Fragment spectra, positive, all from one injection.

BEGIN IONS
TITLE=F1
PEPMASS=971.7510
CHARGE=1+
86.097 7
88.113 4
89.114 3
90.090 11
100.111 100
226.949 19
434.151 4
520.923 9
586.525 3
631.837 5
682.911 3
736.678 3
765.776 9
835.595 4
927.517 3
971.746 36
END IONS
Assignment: Fragments with one fitting formula: 100.111 C6H14N+, 90.090 C4H12NO+, 86.097 C5H12N+.

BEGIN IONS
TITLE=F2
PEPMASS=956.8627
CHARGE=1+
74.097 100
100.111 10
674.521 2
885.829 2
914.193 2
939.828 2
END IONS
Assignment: Fragments with one fitting formula: 100.111 C6H14N+, 74.097 C4H12N+.

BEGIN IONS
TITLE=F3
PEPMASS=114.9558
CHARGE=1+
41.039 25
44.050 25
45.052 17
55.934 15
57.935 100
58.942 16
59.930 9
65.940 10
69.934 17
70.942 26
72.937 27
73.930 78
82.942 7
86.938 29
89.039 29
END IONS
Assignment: Reads as inorganic or metal-containing ion. Estimated probability 0.80.

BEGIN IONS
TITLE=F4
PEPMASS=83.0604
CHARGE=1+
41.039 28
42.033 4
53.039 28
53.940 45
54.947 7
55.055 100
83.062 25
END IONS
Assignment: Likely formula C4H6N2 ([M+H]+, ion C4H7N2+).

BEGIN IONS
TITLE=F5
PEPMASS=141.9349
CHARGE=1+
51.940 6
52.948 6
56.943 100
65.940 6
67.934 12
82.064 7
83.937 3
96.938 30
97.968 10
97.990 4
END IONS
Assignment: Reads as inorganic or metal-containing ion. Estimated probability 0.80.

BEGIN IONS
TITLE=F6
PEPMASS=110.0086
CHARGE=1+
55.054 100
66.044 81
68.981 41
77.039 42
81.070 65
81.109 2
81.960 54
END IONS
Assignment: No confident match or formula.

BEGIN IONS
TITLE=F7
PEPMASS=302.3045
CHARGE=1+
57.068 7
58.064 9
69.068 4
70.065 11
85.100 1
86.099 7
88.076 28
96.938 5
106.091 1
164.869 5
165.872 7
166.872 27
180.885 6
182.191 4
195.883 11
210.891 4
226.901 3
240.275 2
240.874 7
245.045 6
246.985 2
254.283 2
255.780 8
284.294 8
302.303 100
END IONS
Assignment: Likely formula C18H39NO2 ([M+H]+, ion C18H40NO2+).

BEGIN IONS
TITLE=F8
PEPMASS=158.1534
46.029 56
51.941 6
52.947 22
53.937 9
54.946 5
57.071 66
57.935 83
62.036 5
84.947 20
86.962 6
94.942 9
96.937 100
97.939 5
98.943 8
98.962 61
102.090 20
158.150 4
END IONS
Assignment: Best ion formula, uncertain: C9H20NO+. The call may need more than this one scan. Much of the strong signal is not assigned to this ion.

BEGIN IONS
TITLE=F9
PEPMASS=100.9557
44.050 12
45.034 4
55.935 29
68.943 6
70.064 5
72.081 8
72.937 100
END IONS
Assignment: Reads as inorganic or metal-containing ion. Estimated probability 0.80.

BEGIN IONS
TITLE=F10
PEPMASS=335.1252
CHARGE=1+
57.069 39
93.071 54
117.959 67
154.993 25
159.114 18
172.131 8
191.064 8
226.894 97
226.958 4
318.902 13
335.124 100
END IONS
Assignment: Fragments with one fitting formula: 93.071 C7H9+, 57.069 C4H9+.

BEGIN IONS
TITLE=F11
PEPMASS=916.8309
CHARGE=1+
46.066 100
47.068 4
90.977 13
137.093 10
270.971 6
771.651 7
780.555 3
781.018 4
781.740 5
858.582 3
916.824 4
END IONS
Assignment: Best ion formula, uncertain: C58H110NO6+. Estimated probability 0.74.
Fragment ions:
  781.740 C53H97O3+
  916.824 C58H110NO6+ (precursor)

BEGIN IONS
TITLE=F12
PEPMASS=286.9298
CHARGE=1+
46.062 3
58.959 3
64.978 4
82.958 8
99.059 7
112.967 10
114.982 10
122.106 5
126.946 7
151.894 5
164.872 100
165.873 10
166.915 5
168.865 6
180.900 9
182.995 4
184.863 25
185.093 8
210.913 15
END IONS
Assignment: Reads as inorganic or metal-containing ion. Estimated probability 0.80.

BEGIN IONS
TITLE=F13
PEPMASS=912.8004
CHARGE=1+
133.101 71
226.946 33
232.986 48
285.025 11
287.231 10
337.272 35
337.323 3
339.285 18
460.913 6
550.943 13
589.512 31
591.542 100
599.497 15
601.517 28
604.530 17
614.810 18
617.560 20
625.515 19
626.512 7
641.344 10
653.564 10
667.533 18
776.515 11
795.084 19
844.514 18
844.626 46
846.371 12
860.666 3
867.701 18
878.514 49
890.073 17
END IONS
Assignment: The ion is C58H106NO6+.

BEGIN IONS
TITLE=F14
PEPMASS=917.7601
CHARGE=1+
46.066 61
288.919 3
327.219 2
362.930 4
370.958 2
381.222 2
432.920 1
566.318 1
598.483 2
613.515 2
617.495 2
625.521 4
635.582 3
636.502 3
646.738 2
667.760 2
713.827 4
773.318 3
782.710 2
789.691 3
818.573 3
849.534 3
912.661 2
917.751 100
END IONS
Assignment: The ion is C58H102NaO6+. Another ion of the same compound would help confirm this.

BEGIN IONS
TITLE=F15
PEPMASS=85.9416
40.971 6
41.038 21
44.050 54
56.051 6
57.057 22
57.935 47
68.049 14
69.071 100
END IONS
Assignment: No annotation.

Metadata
Organism or sample type: Homo sapiens
Instrument: 6545 Q-TOF LC/MS
Study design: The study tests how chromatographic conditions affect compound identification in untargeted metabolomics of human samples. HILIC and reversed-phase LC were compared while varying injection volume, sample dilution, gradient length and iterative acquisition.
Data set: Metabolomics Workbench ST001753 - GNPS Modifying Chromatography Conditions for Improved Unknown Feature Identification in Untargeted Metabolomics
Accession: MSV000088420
